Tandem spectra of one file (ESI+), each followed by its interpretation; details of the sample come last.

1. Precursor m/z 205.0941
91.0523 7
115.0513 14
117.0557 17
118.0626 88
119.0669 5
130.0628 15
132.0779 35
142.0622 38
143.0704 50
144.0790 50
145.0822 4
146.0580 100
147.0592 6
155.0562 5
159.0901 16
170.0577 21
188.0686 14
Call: Neutral losses: NH3 to 188.0686, H2O + NH3 to 170.0577, CH2O2 to 159.0901, C2H5NO2 to 130.0628. Ranked ion formulas (unconfirmed): C9H14N2NaO2+ (92% of fragment height). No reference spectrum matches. Observed at 0.8 min.

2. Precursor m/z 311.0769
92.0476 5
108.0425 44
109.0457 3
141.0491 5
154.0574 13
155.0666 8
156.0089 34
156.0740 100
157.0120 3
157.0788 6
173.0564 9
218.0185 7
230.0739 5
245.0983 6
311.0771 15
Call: Ion formula C12H15N4O4S+; adduct and structure open. This scan alone may not settle the call. Observed at 3.8 min.

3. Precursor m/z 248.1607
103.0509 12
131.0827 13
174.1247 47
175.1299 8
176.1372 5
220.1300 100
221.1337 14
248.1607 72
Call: Neutral losses: C2H4 to 220.1300. Ranked ion formulas (unconfirmed): C10H22N3O4+ (89% of fragment height). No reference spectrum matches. Observed at 3.4 min.

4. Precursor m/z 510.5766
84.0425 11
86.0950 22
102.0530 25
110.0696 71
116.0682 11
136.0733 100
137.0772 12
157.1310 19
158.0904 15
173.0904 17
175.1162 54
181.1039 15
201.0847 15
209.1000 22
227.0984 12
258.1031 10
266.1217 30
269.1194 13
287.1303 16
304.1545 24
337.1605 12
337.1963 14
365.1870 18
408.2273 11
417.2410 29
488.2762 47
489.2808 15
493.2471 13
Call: By mass alone: 102.0530 C4H8NO2+, 86.0950 C5H12N+. No confident formula. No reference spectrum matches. Observed at 2.7 min.

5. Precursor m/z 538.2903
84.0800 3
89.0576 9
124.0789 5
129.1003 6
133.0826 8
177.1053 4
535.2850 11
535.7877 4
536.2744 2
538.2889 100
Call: By mass alone: 89.0576 C4H9O2+, 84.0800 C5H10N+. No confident formula. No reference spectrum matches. Observed at 3.9 min.

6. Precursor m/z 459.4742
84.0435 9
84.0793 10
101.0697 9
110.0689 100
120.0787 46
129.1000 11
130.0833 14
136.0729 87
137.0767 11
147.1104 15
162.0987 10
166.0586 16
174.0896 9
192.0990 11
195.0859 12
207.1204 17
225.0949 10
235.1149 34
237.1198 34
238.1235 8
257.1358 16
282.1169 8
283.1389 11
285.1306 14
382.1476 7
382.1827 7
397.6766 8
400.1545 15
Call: By mass alone: 101.0697 C4H9N2O+, 84.0793 C5H10N+. No confident formula. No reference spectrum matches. Observed at 3.3 min.

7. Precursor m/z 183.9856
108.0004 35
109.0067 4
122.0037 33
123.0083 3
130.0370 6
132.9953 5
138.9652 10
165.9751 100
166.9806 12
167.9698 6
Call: Neutral losses: H2O to 165.9751, CH3NO to 138.9652. No confident formula. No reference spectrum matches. Observed at 3.9 min.

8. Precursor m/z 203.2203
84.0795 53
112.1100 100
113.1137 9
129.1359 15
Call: Likely Spermine, NCCCNCCCCNCCCN (C10H26N4, [M+H]+). Much of the strong signal is not assigned to this ion. Observed at 0.2 min.

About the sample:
Organism or sample type: Homo sapiens
Mass spectrometer: impact
This injection: material: intestinal biopsy; clinical group: inflammatory bowel disease
